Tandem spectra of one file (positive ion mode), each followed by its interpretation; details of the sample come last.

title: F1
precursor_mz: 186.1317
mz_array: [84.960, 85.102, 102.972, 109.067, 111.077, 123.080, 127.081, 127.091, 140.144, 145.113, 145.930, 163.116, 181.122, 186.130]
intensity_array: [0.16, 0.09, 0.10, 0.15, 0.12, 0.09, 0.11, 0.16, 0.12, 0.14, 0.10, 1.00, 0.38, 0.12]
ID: By mass alone: 140.144 C9H18N+, 85.102 C6H13+. RT = 3.2 min

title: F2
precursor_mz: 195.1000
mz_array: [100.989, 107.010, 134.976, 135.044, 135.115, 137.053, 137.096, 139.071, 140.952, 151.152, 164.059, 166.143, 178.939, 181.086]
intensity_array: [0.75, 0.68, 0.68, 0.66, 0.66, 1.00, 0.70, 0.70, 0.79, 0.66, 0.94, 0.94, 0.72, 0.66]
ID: The ion is C9H16NaO3+. Another ion of the same compound would help confirm this. RT = 3.2 min

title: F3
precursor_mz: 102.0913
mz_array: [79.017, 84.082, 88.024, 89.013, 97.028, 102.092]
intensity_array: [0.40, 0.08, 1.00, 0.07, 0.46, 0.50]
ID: Ion formula probably C5H12NO+. Possibly formed in the source. Much of the strong signal is not assigned to this ion. RT = 3.2 min

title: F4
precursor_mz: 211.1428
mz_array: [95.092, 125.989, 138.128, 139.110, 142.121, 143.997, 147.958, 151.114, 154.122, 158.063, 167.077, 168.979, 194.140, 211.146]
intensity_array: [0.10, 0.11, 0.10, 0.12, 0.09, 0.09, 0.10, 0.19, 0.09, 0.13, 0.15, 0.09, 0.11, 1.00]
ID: By mass alone: 138.128 C9H16N+. RT = 3.2 min

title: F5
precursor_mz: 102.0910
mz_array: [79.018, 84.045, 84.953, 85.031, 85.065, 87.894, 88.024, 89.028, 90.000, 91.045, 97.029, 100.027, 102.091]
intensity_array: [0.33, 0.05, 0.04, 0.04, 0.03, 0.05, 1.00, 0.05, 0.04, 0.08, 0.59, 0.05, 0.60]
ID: Ion formula probably C5H12NO+. Possibly formed in the source. Much of the strong signal is not assigned to this ion. RT = 3.3 min

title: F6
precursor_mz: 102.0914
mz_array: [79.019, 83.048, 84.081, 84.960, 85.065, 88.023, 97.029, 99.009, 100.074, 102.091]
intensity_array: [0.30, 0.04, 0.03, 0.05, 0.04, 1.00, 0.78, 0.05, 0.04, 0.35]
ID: Ion formula probably C5H12NO+. Possibly formed in the source. Much of the strong signal is not assigned to this ion. RT = 3.3 min

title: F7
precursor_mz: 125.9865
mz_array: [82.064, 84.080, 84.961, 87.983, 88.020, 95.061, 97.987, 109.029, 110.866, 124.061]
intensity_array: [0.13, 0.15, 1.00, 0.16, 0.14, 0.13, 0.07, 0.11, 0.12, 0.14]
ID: Unknown. RT = 3.3 min

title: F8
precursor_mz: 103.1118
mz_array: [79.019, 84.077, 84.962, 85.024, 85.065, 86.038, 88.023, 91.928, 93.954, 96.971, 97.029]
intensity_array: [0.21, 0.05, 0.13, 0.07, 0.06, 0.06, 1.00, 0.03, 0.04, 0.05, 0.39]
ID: The ion is C6H15O+. A better scan would help confirm this. Much of the strong signal is not assigned to this ion. RT = 3.3 min

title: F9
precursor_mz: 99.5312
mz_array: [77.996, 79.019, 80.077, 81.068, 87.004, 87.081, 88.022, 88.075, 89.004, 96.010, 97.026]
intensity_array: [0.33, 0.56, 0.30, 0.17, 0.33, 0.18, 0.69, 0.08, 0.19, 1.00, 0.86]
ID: Not annotated. RT = 3.3 min

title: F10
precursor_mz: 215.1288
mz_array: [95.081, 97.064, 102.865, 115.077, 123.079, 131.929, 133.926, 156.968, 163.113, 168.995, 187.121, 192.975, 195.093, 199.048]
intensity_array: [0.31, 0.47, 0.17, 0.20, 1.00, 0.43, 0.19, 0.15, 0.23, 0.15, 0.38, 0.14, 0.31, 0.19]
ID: By mass alone: 163.113 C11H15O+. RT = 3.4 min

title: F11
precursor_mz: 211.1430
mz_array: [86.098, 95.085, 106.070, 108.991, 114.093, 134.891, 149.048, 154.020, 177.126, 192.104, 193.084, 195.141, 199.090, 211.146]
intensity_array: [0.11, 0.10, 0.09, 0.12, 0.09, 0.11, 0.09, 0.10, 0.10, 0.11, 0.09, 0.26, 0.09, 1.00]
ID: By mass alone: 95.085 C7H11+. RT = 3.4 min

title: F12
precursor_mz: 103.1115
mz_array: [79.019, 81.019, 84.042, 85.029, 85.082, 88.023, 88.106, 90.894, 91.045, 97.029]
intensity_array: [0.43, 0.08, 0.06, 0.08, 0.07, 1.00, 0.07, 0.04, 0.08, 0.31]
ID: The ion is C6H15O+. A better scan would help confirm this. Much of the strong signal is not assigned to this ion. RT = 3.4 min

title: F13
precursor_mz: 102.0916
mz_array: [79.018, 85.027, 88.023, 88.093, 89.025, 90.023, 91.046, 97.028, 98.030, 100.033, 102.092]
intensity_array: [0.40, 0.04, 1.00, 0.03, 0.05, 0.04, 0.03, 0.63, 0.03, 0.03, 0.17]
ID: Ion formula probably C5H12NO+. The call may need more than this one scan. Much of the strong signal is not assigned to this ion. RT = 3.4 min

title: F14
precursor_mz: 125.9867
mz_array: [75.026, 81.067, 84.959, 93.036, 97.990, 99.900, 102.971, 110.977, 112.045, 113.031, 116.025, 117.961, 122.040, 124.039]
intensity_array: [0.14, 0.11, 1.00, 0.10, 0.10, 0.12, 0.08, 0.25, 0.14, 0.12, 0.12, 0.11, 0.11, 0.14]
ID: Reads as inorganic or metal-containing ion. A better scan would help confirm this. (p = 0.78). RT = 3.5 min

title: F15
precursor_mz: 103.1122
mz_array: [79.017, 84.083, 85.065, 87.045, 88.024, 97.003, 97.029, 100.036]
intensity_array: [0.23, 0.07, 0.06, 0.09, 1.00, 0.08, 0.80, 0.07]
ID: Ion C6H15O+, likely [M+H]+ of C6H14O; structure open. Much of the strong signal is not assigned to this ion. RT = 3.5 min

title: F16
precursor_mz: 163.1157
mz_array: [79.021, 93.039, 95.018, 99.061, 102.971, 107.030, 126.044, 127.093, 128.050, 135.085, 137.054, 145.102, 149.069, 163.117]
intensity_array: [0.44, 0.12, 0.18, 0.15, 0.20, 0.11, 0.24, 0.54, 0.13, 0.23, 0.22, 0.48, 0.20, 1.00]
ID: Ion formula probably C8H19OS+. The call may need more than this one scan. RT = 3.5 min

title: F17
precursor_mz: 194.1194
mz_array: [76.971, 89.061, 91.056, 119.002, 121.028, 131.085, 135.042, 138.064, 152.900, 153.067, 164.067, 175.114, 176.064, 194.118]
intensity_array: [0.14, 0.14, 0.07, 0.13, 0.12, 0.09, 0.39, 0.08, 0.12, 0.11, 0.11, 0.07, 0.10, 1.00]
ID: Ion formula probably C11H16NO2+. A better scan would help confirm this. RT = 3.5 min

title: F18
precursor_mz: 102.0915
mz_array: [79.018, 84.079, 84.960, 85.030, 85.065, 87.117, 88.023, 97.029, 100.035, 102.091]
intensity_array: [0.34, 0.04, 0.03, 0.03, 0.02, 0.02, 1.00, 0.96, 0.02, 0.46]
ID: Ion formula probably C5H12NO+. The call may need more than this one scan. Much of the strong signal is not assigned to this ion. RT = 3.5 min

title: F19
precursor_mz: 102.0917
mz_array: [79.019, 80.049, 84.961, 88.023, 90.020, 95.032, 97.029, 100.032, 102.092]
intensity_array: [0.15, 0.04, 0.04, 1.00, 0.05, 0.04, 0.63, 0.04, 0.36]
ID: Unknown. RT = 3.5 min

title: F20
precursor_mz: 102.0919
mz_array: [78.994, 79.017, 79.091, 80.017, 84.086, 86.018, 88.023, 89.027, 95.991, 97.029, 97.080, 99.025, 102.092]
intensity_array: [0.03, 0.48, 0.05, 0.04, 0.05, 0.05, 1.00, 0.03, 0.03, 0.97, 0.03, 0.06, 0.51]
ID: Not annotated. RT = 3.6 min

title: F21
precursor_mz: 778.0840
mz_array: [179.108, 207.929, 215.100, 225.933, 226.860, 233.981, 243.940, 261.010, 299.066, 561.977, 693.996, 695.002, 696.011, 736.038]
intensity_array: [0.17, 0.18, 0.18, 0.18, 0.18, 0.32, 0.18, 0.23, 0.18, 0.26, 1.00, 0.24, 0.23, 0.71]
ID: Mass differences fit C3H6 to 736.038. RT = 3.6 min

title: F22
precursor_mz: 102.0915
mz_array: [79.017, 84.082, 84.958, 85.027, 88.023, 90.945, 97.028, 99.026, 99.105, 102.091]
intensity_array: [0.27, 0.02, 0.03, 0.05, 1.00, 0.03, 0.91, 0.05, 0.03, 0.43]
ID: Ion formula probably C5H12NO+. The call may need more than this one scan. Much of the strong signal is not assigned to this ion. RT = 3.6 min

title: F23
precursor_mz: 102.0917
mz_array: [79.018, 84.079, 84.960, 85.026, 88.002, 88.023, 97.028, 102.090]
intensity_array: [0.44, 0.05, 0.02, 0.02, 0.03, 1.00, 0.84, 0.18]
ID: Ion formula probably C5H12NO+. Possibly formed in the source. Much of the strong signal is not assigned to this ion. RT = 3.6 min

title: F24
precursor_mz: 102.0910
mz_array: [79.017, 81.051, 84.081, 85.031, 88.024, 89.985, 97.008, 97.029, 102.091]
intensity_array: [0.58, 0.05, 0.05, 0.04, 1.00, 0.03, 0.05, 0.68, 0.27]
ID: Ion formula probably C5H12NO+. Possibly formed in the source. Much of the strong signal is not assigned to this ion. RT = 3.6 min

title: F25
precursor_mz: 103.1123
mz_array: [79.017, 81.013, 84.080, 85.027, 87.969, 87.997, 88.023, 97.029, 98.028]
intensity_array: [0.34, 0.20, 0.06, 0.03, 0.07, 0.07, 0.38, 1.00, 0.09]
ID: The ion is C6H15O+. A better scan would help confirm this. Much of the strong signal is not assigned to this ion. RT = 3.7 min

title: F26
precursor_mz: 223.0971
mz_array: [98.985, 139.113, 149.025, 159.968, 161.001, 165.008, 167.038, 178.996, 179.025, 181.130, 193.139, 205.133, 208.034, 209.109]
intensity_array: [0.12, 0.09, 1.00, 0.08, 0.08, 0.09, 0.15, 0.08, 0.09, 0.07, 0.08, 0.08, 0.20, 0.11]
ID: Ion C12H15O4+, likely [M+H]+ of C12H14O4; structure open. Much of the strong signal is not assigned to this ion. RT = 3.7 min

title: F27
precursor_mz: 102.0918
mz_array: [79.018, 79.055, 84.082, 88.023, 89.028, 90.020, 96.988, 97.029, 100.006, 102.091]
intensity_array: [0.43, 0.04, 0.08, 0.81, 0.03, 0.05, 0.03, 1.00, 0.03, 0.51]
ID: Ion formula probably C5H12NO+. The call may need more than this one scan. Much of the strong signal is not assigned to this ion. RT = 3.7 min

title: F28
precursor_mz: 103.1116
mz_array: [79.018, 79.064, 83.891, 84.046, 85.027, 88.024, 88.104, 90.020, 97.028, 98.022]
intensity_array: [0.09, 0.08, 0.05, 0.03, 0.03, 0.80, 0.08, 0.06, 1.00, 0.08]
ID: The ion is C6H15O+. A better scan would help confirm this. Much of the strong signal is not assigned to this ion. RT = 3.7 min

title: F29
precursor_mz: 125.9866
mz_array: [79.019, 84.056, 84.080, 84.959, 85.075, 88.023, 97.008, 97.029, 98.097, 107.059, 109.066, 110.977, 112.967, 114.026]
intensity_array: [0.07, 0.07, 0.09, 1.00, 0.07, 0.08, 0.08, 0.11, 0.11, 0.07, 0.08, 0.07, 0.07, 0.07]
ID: Reads as inorganic or metal-containing ion. A better scan would help confirm this. (p = 0.67). RT = 3.8 min

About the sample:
Acquired on: maXis
Sample metadata: run type: blank
Project: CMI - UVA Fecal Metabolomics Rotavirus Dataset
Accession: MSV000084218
